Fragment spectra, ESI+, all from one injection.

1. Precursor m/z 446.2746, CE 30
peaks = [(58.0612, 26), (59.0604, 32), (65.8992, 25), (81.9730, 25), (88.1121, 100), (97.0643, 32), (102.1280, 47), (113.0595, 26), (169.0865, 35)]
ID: Tentative composition C22H40NO8+. A better scan would help confirm this. The spectrum may be mixed. Observed at 0.1 min.
Peaks: m/z 169.0865 C9H13O3+; m/z 113.0595 C6H9O2+; m/z 97.0643 C6H9O+

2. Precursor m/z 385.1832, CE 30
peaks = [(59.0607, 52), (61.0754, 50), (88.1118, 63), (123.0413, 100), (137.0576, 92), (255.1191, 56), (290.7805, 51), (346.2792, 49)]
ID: Composition C17H30NaO8+; not identified further. This ion alone may not settle the call. The spectrum may be mixed. Observed at 0.1 min.

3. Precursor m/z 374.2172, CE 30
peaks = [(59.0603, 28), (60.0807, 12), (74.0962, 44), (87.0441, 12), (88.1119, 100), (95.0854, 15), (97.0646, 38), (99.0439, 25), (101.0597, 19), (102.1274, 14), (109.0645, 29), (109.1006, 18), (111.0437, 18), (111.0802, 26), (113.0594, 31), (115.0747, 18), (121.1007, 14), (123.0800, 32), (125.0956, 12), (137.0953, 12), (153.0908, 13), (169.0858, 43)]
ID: Tentative composition C18H32NO7+. The spectrum may be mixed. Observed at 0.1 min.
Peaks: m/z 169.0858 C9H13O3+; m/z 153.0908 C9H13O2+; m/z 137.0953 C9H13O+; m/z 125.0956 C8H13O+; m/z 123.0800 C8H11O+; m/z 121.1007 C9H13+; m/z 115.0747 C6H11O2+; m/z 113.0594 C6H9O2+; m/z 111.0802 C7H11O+; m/z 111.0437 C6H7O2+; m/z 109.1006 C8H13+; m/z 109.0645 C7H9O+; m/z 101.0597 C5H9O2+; m/z 99.0439 C5H7O2+; m/z 97.0646 C6H9O+; m/z 95.0854 C7H11+; m/z 87.0441 C4H7O2+

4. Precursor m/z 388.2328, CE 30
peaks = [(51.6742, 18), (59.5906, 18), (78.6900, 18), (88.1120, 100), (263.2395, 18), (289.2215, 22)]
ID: Tentative composition C19H34NO7+. This ion alone may not settle the call. The spectrum may be mixed. Observed at 0.1 min.
Peaks: m/z 88.1120 C5H14N+

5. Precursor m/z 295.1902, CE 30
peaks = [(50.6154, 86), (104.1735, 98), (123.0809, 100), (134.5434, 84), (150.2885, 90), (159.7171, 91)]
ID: Composition C17H27O4+; not identified further. A better scan would help confirm this. The spectrum may be mixed. Observed at 0.1 min.

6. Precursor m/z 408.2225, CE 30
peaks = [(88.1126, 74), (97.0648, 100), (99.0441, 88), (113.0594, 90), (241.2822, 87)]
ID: Tentative composition C18H34NO9+. This ion alone may not settle the call. The spectrum may be mixed. Observed at 0.1 min.
Peaks: m/z 113.0594 C6H9O2+; m/z 99.0441 C5H7O2+; m/z 97.0648 C6H9O+; m/z 88.1126 C5H14N+

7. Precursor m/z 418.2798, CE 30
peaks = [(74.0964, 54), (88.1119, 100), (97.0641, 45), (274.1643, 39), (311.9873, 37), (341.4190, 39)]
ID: Tentative composition C21H40NO7+. A better scan would help confirm this. The spectrum may be mixed. Observed at 0.1 min.
Peaks: m/z 274.1643 C13H24NO5+; m/z 97.0641 C6H9O+; m/z 88.1119 C5H14N+; m/z 74.0964 C4H12N+

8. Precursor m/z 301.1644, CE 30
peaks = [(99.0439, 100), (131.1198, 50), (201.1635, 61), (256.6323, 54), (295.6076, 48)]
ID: Tentative composition C15H25O6+. A better scan would help confirm this. Some main peaks are unassigned, so the spectrum may be mixed. Observed at 0.1 min.

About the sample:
Organism: Caenorhabditis elegans
Acquired on: Thermo Orbitrap ID-X Tribrid
Study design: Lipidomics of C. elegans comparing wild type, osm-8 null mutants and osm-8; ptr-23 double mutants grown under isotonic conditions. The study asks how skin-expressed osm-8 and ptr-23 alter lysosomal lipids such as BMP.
Material: whole worms (day 1 adults)
Medium: NGM plates with OP50, 51 mM NaCl
Method: positive mode lipidomics, C18
Genotype: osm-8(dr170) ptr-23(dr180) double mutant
Time: day 1 adult
Data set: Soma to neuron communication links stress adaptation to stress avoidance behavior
